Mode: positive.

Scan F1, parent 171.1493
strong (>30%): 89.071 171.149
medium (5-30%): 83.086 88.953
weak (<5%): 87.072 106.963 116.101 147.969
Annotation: Likely formula C9H18N2O ([M+H]+, ion C9H19N2O+). A better scan would help confirm this. Confidence 0.86. Elutes at 987 s.
Peak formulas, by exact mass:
- 83.086 C6H11+ (C3H8N2O lost)
- 89.071 C3H9N2O+ (C6H10 lost)
- 171.149 precursor

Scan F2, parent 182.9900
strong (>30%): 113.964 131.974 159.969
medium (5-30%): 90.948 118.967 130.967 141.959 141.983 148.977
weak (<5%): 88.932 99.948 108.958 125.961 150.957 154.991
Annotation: Likely inorganic or metal-containing ion. Confidence 0.80. Elutes at 1004 s.

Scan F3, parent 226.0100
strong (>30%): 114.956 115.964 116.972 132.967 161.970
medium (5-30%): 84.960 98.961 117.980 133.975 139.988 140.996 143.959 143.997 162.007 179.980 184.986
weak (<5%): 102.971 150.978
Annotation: Likely inorganic or metal-containing ion. Confidence 0.80. Elutes at 1039 s.

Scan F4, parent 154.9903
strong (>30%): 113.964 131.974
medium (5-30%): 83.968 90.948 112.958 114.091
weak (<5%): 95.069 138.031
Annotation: Likely iron adduct ion: FeC4H7N2O+. Confidence 0.86. Elutes at 1009 s.

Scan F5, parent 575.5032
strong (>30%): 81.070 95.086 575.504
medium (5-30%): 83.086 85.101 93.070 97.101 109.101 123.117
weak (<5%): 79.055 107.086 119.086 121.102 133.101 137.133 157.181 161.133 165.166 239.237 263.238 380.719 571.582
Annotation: Tentative formulas, best first: C37H67O4+, score 0.81. Assuming C37H67O4+: peaks explained: 263.238 C18H31O+, 239.237 C16H31O+, 161.133 C12H17+, 137.133 C10H17+, 133.101 C10H13+, 123.117 C9H15+, 121.102 C9H13+, 119.086 C9H11+, 109.101 C8H13+, 107.086 C8H11+, 97.101 C7H13+, 95.086 C7H11+, 93.070 C7H9+, 85.101 C6H13+, 83.086 C6H11+, 81.070 C6H9+, 79.055 C6H7+. Elutes at 1029 s.

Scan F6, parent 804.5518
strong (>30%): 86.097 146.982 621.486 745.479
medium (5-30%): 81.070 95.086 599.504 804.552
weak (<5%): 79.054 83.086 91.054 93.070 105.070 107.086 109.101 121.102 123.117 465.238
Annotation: Tentatively the lipid PC 36:4 (C44H80NO8P, [M+Na]+). Confidence 0.59. Elutes at 1021 s.
Peak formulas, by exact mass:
- 81.070 C6H9+
- 86.097 C5H12N+
- 93.070 C7H9+
- 95.086 C7H11+
- 109.101 C8H13+
- 146.982 C2H5NaO4P+
- 745.479 C41H71NaO8P+ (C3H9N lost)
- 804.552 precursor

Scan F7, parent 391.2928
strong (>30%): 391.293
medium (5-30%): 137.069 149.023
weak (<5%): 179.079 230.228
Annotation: [M+Na]+ of C21H40N2O3; a weak lead is 3-hydroxy-N-[(3R)-2-oxopiperidin-3-yl]hexadecanamide, CCCCCCCCCCCCCC(O)CC(=O)NC1CCCNC1=O or something close to it. Class: Carboxylic acids and derivatives. Confidence 0.58. Elutes at 1007 s.
Peak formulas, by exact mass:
- 137.069 C5H10N2NaO+
- 179.079 C7H12N2NaO2+
- 391.293 precursor
Ranked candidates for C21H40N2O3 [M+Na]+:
- 3-hydroxy-N-[(3R)-2-oxopiperidin-3-yl]hexadecanamide, CCCCCCCCCCCCCC(O)CC(=O)NC1CCCNC1=O, p=0.58
- none of these, p=0.42

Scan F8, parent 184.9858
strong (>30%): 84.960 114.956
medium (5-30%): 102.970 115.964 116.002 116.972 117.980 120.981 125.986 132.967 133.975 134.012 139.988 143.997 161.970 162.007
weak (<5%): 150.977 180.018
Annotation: Likely inorganic or metal-containing ion. Confidence 0.80. Elutes at 976 s.

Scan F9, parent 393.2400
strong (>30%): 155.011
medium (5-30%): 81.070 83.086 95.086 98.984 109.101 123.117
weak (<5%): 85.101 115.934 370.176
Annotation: Ion formula C19H38O6P+; adduct and structure open. Class: Glycerophospholipids. Confidence 0.99. Elutes at 1032 s.
Peak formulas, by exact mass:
- 81.070 C6H9+
- 83.086 C6H11+
- 85.101 C6H13+
- 95.086 C7H11+
- 98.984 H4O4P+
- 109.101 C8H13+
- 123.117 C9H15+
- 155.011 C3H8O5P+

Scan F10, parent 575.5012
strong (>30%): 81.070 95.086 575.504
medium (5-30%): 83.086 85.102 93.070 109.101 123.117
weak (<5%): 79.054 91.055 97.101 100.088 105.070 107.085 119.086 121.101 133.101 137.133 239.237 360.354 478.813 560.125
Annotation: Tentative formulas, best first: C37H67O4+, score 0.30; C32H67N2O6+, score 0.10. By mass alone: 137.133 C10H17+, 133.101 C10H13+, 123.117 C9H15+, 121.101 C9H13+, 119.086 C9H11+, 109.101 C8H13+, 107.085 C8H11+, 105.070 C8H9+, 97.101 C7H13+, 95.086 C7H11+, 93.070 C7H9+, 91.055 C7H7+, 85.102 C6H13+, 83.086 C6H11+, 81.070 C6H9+, 79.054 C6H7+. Elutes at 1009 s.

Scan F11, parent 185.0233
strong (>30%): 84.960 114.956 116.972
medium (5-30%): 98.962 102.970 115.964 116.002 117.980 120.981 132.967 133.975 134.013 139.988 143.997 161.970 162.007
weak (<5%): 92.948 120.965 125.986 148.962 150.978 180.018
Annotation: Likely inorganic or metal-containing ion. Confidence 0.80. Elutes at 977 s.

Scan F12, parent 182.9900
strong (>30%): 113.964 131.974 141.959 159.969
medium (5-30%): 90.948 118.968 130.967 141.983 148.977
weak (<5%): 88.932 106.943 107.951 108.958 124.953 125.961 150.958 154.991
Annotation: Likely inorganic or metal-containing ion. Confidence 0.80. Elutes at 1037 s.

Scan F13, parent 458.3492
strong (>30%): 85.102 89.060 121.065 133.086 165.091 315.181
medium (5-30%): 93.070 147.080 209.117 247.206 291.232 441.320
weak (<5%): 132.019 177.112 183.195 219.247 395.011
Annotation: [M+NH4]+ of C25H44O6; a weak lead is CCCCCCCCCc1ccc(OCCOCCOCCOCCOCCO)cc1 or something close to it. Class: Benzene and substituted derivatives. Confidence 0.51. Elutes at 1045 s.
Peak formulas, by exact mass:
- 85.102 C6H13+
- 93.070 C7H9+
- 121.065 C8H9O+
- 147.080 C10H11O+
- 165.091 C10H13O2+
- 209.117 C12H17O3+
- 247.206 C17H27O+
- 315.181 C16H27O6+
- 441.320 C25H45O6+ (NH3 lost)
Ranked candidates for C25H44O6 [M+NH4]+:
- CCCCCCC(C)(C)c1ccc(OCCOCCOCCOCCOCCO)cc1, p=0.28
- CCCCCCCCCc1ccc(OCCOCCOCCOCCOCCO)cc1, p=0.14
- none of these, p=0.58

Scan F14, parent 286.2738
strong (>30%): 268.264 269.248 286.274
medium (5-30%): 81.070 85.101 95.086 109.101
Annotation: Likely Pentadecanoyl Ethanolamide, CCCCCCCCCCCCCCC(=O)NCCO or a close isomer (C17H35NO2, [M+H]+). Class: Organonitrogen compounds. Confidence 0.84. Elutes at 1042 s.
Peak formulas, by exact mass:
- 81.070 C6H9+
- 85.101 C6H13+
- 95.086 C7H11+
- 109.101 C8H13+
- 268.264 C17H34NO+ (H2O lost)
- 269.248 C17H33O2+ (NH3 lost)
- 286.274 precursor
Ranked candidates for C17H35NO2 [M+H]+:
- Pentadecanoyl Ethanolamide, CCCCCCCCCCCCCCC(=O)NCCO, p=0.13
- none of these, p=0.87

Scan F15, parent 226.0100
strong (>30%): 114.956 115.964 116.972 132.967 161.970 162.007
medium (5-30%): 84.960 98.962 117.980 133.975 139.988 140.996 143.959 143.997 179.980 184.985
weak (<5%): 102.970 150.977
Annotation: Likely inorganic or metal-containing ion. Confidence 0.80. Elutes at 1014 s.

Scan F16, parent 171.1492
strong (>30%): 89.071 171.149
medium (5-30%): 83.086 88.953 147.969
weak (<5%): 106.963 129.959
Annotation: Likely formula C9H18N2O ([M+H]+, ion C9H19N2O+). Confidence 0.80. Elutes at 1035 s.
Peak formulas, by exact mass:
- 83.086 C6H11+ (C3H8N2O lost)
- 89.071 C3H9N2O+ (C6H10 lost)
- 171.149 precursor

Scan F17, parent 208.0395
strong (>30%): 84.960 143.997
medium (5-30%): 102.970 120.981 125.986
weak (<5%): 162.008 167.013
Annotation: Likely calcium adduct ion: CaC7H10N3O2+. Confidence 0.80. Elutes at 1027 s.

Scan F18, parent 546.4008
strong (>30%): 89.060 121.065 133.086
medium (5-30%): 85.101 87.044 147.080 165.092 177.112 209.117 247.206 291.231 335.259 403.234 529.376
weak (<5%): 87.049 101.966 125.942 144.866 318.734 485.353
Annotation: [M+NH4]+ of C29H52O8; a weak lead is CCCCCCCCCc1ccc(OCCOCCOCCOCCOCCOCCOCCO)cc1 or something close to it. Class: Benzene and substituted derivatives. Confidence 0.52. Elutes at 1045 s.
Peak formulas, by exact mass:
- 85.101 C6H13+
- 87.044 C4H7O2+
- 121.065 C8H9O+
- 147.080 C10H11O+
- 165.092 C10H13O2+
- 209.117 C12H17O3+
- 247.206 C17H27O+
- 291.231 C19H31O2+
- 403.234 C20H35O8+
- 529.376 C29H53O8+ (NH3 lost)
Ranked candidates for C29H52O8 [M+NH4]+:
- CCCCCCCCCc1ccc(OCCOCCOCCOCCOCCOCCOCCO)cc1, p=0.22
- CCCCCCC(C)(C)c1ccc(OCCOCCOCCOCCOCCOCCOCCO)cc1, p=0.18
- none of these, p=0.60

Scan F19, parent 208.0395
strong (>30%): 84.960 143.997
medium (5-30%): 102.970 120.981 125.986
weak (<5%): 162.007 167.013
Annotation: Likely calcium adduct ion: CaC7H10N3O2+. Confidence 0.80. Elutes at 989 s.

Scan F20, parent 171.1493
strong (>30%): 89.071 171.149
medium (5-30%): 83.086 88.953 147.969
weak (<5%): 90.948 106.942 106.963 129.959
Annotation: Likely formula C9H18N2O ([M+H]+, ion C9H19N2O+). Confidence 0.81. Elutes at 1014 s.
Peak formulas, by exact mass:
- 83.086 C6H11+ (C3H8N2O lost)
- 89.071 C3H9N2O+ (C6H10 lost)
- 171.149 precursor

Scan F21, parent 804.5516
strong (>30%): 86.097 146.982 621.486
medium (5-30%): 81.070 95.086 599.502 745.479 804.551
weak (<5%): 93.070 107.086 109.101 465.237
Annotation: Tentatively the lipid PC 36:4 (C44H80NO8P, [M+Na]+). Confidence 0.59. Elutes at 995 s.
Peak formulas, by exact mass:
- 81.070 C6H9+
- 86.097 C5H12N+
- 95.086 C7H11+
- 146.982 C2H5NaO4P+
- 745.479 C41H71NaO8P+ (C3H9N lost)
- 804.551 precursor

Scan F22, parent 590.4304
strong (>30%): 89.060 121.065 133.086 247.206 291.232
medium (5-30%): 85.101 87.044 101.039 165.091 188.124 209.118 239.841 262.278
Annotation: [M+NH4]+ of C31H56O9; a weak lead is CCCCCCCCCc1ccc(OCCOCCOCCOCCOCCOCCOCCOCCO)cc1 or something close to it. Confidence 0.52. Elutes at 1046 s.
Peak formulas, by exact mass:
- 85.101 C6H13+
- 87.044 C4H7O2+
- 101.039 C8H5+
- 121.065 C8H9O+
- 165.091 C10H13O2+
- 209.118 C12H17O3+
- 247.206 C17H27O+
- 291.232 C19H31O2+
Ranked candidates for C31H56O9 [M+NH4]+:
- CCCCCCCCCc1ccc(OCCOCCOCCOCCOCCOCCOCCOCCO)cc1, p=0.30
- CCCCCCC(C)(C)c1ccc(OCCOCCOCCOCCOCCOCCOCCOCCO)cc1, p=0.20
- none of these, p=0.50

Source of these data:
Organism or sample type: Serratia plymuthica
MS platform: Q-Exactive
Preparation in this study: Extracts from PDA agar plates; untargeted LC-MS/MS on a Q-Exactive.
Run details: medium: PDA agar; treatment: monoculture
Study: Fusarium - Serratia Interaction
Repository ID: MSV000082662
